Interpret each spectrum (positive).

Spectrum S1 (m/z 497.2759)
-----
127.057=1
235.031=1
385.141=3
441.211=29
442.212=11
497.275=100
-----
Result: Tentative composition C26H34N8NaO+. A better scan would help confirm this. Estimated probability 0.78. Retention 5.6 min.
Peak assignments: 497.275 C26H34N8NaO+ (precursor); 441.211 C22H26N8NaO+ (loss of C4H8)

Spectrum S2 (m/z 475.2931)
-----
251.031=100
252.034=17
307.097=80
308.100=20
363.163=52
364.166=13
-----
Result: Tentative composition C26H35N8O+. This ion alone may not settle the call. Some main peaks are unassigned, so the spectrum may be mixed. Retention 5.7 min.

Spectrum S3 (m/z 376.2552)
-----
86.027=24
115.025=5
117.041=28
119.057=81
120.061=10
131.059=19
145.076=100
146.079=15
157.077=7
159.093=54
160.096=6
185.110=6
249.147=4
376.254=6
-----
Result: Small ions: 157.077 C10H9N2+, 145.076 C9H9N2+. No confident formula. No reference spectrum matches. Retention 5.7 min.

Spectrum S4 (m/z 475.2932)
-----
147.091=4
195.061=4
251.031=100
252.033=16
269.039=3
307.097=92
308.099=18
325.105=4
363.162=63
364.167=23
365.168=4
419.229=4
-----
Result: Tentative composition C26H35N8O+. This ion alone may not settle the call. Some main peaks are unassigned, so the spectrum may be mixed. Retention 5.7 min.

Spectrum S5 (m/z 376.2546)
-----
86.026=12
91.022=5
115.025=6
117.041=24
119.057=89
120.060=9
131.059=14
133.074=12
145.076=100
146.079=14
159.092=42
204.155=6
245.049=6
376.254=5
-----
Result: Small ions: 159.092 C10H11N2+, 145.076 C9H9N2+. No confident formula. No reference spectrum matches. Retention 5.8 min.

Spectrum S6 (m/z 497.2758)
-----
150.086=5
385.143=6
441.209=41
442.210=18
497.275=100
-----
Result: Tentative composition C27H37N4O5+. A better scan would help confirm this. Retention 5.8 min.

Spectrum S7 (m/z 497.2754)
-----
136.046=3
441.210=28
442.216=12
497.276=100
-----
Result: Tentative composition C27H37N4O5+. A better scan would help confirm this. Retention 5.8 min.

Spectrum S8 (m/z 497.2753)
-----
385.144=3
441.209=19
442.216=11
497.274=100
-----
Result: Tentative composition C27H37N4O5+. A better scan would help confirm this. Retention 5.9 min.

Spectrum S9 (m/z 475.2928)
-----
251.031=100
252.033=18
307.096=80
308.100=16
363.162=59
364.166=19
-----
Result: Tentative composition C26H35N8O+. This ion alone may not settle the call. Some main peaks are unassigned, so the spectrum may be mixed. Retention 5.9 min.

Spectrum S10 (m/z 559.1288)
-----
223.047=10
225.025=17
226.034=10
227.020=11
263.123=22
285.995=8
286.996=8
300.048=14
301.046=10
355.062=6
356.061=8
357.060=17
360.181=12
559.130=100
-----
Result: Tentative composition C26H25ClN6NaO3S+. A better scan would help confirm this. Estimated probability 0.68. Retention 6.2 min.
Peak assignments: 559.130 C26H25ClN6NaO3S+ (precursor); 226.034 C8H5N5NaO2+
Ranked candidates for C26H25ClN6O3S [M+Na]+: N#CCCN(C1CCCC1)S(=O)(=O)c1ccc(Nc2ncc3c(n2)-c2ccc(Cl)cc2NC(=O)C3)cc1, p=0.08; [C-]#[N+]CCN(C1CCCC1)S(=O)(=O)c1ccc(Nc2ncc3c(n2)-c2ccc(Cl)cc2NC(=O)C3)cc1, p=0.03; other, p=0.89

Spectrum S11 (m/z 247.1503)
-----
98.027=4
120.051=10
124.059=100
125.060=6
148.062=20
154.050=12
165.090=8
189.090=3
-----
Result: No confident formula. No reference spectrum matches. Retention 6.7 min.

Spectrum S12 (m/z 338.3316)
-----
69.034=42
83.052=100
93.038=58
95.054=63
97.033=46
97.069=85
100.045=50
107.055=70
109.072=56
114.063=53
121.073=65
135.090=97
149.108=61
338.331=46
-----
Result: Small ions: 69.034 C4H5O+. No confident formula. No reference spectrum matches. Retention 6.8 min.

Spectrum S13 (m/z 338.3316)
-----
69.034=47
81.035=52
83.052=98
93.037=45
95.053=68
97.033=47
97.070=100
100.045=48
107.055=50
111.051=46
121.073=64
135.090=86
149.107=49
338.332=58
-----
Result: Small ions: 69.034 C4H5O+. No confident formula. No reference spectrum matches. Retention 6.8 min.

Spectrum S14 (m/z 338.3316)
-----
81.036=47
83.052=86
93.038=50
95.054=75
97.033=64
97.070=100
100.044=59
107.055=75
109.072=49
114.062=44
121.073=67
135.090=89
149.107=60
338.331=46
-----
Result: No confident formula. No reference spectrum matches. Retention 6.8 min.

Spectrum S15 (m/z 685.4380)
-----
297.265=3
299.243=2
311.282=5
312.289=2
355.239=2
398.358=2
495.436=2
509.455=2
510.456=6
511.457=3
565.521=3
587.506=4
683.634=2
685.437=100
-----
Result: The ion is C42H63NaO4P+. This ion alone may not settle the call. Retention 7.0 min.

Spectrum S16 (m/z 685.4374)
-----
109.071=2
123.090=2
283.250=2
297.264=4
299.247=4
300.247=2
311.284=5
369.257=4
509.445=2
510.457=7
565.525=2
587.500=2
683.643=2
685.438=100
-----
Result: The ion is C42H63NaO4P+. This ion alone may not settle the call. Retention 7.1 min.

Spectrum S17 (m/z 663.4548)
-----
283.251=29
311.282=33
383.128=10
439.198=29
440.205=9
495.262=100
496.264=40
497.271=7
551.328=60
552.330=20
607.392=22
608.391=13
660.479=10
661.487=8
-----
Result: [M+H]+ of C42H63O4P; best candidate, uncertain: Tris(2,4-di-tert-butylphenyl)phosphate, CC(C)(C)c1ccc(OP(=O)(Oc2ccc(C(C)(C)C)cc2C(C)(C)C)Oc2ccc(C(C)(C)C)cc2C(C)(C)C)c(C(C)(C)C)c1. Retention 7.1 min.

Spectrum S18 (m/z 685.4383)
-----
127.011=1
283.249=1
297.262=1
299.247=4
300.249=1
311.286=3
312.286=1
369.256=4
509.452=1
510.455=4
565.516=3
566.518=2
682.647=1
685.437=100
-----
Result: Tentative composition C37H67O7P2+. A better scan would help confirm this. Retention 7.2 min.

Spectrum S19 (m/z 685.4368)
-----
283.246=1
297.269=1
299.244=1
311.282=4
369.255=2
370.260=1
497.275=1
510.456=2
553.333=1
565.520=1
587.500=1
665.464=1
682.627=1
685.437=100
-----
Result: Tentative composition C37H67O7P2+. A better scan would help confirm this. Retention 7.2 min.

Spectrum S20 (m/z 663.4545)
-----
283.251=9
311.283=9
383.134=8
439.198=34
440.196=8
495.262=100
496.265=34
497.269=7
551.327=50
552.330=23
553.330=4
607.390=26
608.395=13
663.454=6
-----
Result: The ion is C42H64O4P+. A better scan would help confirm this. Retention 7.2 min.

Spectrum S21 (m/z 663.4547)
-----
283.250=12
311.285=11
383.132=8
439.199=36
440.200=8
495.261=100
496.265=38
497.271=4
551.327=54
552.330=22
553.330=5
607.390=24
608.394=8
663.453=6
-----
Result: The ion is C42H64O4P+. A better scan would help confirm this. Retention 7.3 min.

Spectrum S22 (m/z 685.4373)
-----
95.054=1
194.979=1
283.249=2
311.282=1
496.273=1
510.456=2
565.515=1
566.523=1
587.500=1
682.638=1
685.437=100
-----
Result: Tentative composition C37H67O7P2+. A better scan would help confirm this. Retention 7.3 min.

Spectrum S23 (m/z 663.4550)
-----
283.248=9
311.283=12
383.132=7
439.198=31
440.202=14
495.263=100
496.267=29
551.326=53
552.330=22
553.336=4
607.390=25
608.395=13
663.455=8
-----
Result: The ion is C42H64O4P+. A better scan would help confirm this. Retention 7.3 min.

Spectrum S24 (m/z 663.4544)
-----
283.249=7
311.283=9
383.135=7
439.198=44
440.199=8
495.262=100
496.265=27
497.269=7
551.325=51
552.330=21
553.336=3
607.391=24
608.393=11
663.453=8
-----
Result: The ion is C42H64O4P+. A better scan would help confirm this. Retention 7.3 min.

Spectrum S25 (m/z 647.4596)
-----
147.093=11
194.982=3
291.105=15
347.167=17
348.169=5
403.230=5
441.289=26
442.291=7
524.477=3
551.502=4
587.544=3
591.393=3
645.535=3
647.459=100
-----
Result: The ion is C42H64O3P+. A better scan would help confirm this. Retention 7.5 min.

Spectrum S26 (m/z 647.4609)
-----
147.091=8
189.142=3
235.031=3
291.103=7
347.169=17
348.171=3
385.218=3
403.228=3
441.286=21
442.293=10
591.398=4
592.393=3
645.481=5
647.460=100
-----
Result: The ion is C42H64O3P+. A better scan would help confirm this. Retention 7.6 min.

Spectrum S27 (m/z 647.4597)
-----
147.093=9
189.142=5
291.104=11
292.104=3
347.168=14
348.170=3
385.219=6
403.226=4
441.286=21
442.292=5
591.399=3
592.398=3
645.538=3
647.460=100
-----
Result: The ion is C42H64O3P+. A better scan would help confirm this. Retention 7.6 min.

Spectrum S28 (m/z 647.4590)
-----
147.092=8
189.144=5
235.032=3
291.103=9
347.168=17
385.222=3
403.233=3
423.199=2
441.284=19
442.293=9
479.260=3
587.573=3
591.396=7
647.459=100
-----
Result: The ion is C42H64O3P+. A better scan would help confirm this. Retention 7.6 min.

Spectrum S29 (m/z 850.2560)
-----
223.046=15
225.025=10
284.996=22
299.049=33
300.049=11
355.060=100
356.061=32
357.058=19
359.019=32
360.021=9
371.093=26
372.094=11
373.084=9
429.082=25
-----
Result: Tentative composition C42H44NO18+. This ion alone may not settle the call. Estimated probability 0.80. Retention 7.6 min.
Peak assignments: 429.082 C21H17O10+; 284.996 C6H7NO12+•; 225.025 C6H9O9+

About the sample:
Source given for the study: Skin microbe isolates
MS platform: impact HD
Preparation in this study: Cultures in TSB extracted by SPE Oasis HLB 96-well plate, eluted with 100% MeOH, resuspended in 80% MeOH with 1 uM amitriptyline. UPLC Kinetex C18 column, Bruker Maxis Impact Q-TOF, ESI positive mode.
Sample metadata: extract: SPE HLB, 100% MeOH elution; setting: human skin isolate; material: culture extract of skin isolate; medium: TSB
Project: Human Skin Microbiome Isolates
